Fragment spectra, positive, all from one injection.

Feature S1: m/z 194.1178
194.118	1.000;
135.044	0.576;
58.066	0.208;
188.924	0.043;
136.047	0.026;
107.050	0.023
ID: Tentatively (4-carboxyphenyl)methyl-trimethylazanium, C[N+](C)(C)Cc1ccc(C(=O)O)cc1 (C11H16NO2, [M]+). Estimated probability 0.57. It comes off at 2.6 min.
Assigned peaks: 58.066 C3H8N+; 107.050 C7H7O+; 135.044 C8H7O2+; 194.118 C11H16NO2+ (precursor)
Structure candidates for C11H16NO2 [M]+, most likely first: (4-carboxyphenyl)methyl-trimethylazanium, C[N+](C)(C)Cc1ccc(C(=O)O)cc1: 57%; (3-carboxyphenyl)methyl-trimethylazanium, C[N+](C)(C)Cc1cccc(C(=O)O)c1: 6%; not listed: 37%

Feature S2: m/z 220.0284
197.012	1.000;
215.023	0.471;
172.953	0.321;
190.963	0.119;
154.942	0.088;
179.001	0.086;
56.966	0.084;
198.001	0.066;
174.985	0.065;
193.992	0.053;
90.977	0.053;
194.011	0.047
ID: Reads as metal adduct ion. Estimated probability 0.87. It comes off at 2.9 min.

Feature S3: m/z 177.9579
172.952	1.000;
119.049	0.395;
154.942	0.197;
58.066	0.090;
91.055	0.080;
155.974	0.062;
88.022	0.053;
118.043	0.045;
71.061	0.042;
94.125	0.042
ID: Reads as inorganic or metal-containing ion. This scan alone may not settle the call. Estimated probability 0.78. It comes off at 2.7 min.

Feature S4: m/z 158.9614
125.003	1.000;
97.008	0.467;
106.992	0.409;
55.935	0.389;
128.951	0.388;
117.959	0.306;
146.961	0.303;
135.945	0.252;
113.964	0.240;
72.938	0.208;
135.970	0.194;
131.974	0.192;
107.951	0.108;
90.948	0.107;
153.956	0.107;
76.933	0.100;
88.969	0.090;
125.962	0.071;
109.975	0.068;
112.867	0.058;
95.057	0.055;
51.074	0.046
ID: Reads as inorganic or metal-containing ion. Estimated probability 0.80. It comes off at 2.6 min.

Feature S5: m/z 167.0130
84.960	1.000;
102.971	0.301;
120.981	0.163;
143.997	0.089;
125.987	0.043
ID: Reads as inorganic or metal-containing ion. Estimated probability 0.80. It comes off at 2.5 min.

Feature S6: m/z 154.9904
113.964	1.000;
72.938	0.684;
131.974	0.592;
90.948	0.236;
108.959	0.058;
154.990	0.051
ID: Reads as inorganic or metal-containing ion. Estimated probability 0.80. It comes off at 2.7 min.

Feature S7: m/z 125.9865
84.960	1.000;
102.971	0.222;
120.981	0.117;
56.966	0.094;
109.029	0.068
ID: Reads as calcium adduct ion (CaC3H4NO2+). Estimated probability 0.65. It comes off at 3.0 min.

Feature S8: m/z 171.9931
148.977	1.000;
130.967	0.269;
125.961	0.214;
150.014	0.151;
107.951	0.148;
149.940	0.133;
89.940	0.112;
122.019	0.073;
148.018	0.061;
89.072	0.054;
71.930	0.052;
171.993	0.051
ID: Reads as inorganic or metal-containing ion. Estimated probability 0.80. It comes off at 2.7 min.

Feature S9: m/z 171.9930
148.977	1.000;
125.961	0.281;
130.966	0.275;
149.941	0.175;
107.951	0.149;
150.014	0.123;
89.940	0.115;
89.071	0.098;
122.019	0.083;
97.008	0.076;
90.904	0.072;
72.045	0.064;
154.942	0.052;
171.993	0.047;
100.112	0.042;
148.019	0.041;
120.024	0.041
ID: Reads as inorganic or metal-containing ion. Estimated probability 0.80. It comes off at 2.2 min.

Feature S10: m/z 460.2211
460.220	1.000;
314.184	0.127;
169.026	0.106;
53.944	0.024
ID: Ion C25H31N3NaO4+, likely [M+Na]+ of C25H31N3O4; structure open. Estimated probability 0.74. It comes off at 2.8 min.
Assigned peaks: 169.026 C9H6NaO2+; 314.184 C16H25N3NaO2+; 460.220 C25H31N3NaO4+ (precursor)

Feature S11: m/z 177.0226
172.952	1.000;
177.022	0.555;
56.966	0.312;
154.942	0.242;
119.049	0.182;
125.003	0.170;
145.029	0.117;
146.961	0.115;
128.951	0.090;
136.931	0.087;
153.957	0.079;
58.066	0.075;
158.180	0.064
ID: Reads as inorganic or metal-containing ion. Estimated probability 0.80. It comes off at 2.5 min.

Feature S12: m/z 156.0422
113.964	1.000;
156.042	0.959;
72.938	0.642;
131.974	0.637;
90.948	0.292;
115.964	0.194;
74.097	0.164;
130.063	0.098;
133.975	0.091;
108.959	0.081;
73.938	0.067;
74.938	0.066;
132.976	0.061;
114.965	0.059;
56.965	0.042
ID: Best ion formula, uncertain: C8H7NNaO+. Another ion of the same compound would help confirm this. Much of the strong signal is not assigned to this ion. It comes off at 2.2 min.

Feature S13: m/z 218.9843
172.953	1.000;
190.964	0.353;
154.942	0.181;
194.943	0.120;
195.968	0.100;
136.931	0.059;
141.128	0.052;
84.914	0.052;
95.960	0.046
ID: Reads as inorganic or metal-containing ion. Estimated probability 0.80. It comes off at 2.9 min.

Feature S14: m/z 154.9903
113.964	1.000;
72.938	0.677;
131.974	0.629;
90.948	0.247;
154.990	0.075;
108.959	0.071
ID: Reads as inorganic or metal-containing ion. Estimated probability 0.80. It comes off at 2.2 min.

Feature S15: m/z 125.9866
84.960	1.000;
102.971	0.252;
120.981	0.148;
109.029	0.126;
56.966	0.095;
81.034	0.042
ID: Reads as calcium adduct ion (CaC3H4NO2+). Estimated probability 0.65. It comes off at 2.5 min.

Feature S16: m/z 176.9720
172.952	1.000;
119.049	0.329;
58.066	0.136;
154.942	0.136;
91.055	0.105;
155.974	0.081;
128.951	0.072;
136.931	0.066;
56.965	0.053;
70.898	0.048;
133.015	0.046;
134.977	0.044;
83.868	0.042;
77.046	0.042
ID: Reads as inorganic or metal-containing ion. Estimated probability 0.80. It comes off at 2.2 min.

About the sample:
Mass spectrometer: Q Exactive
Strain: Sprague Dawley
Run type: medium control
Extract: methanol-water methanol-water (1:1)
Method: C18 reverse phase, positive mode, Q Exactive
Data set: ONR Primary - Stool and Plasma
